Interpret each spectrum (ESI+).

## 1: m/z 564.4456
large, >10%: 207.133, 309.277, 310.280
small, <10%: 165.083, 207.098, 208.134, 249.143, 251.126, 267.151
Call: Tentatively CCCCCCCCC=CCCCCCCCC(=O)OCCOCCOCCOCCOCCOCCO or a related isomer (C30H58O8, [M+NH4]+). Estimated probability 0.65. RT = 8.9 min.
Annotated peaks: 309.277 = C20H37O2+
Possible structures for C30H58O8 [M+NH4]+ (probability): 65% CCCCCCCCC=CCCCCCCCC(=O)OCCOCCOCCOCCOCCOCCO; 35% other

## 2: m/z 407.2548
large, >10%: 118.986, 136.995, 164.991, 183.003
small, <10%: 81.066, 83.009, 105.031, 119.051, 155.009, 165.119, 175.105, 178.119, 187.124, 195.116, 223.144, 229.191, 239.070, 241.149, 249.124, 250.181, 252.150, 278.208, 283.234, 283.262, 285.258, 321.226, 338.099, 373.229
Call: Ion formula probably C20H40O6P+. Much of the strong signal is not assigned to this ion. RT = 8.9 min

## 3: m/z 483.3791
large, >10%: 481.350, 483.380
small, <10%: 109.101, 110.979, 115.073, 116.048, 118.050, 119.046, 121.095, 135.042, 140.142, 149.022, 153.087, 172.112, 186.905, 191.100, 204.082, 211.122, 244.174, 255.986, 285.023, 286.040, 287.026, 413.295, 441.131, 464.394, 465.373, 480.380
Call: Ion formula probably C30H52NaO3+. This scan alone may not settle the call. RT = 8.9 min

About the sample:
Organism or sample type: Homo sapiens
Instrument: maXis
Study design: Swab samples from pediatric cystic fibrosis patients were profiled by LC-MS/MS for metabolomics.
Clinical group: pediatric cystic fibrosis
Method: maXis LC-MS/MS
Study: Pediatric CF samples
MassIVE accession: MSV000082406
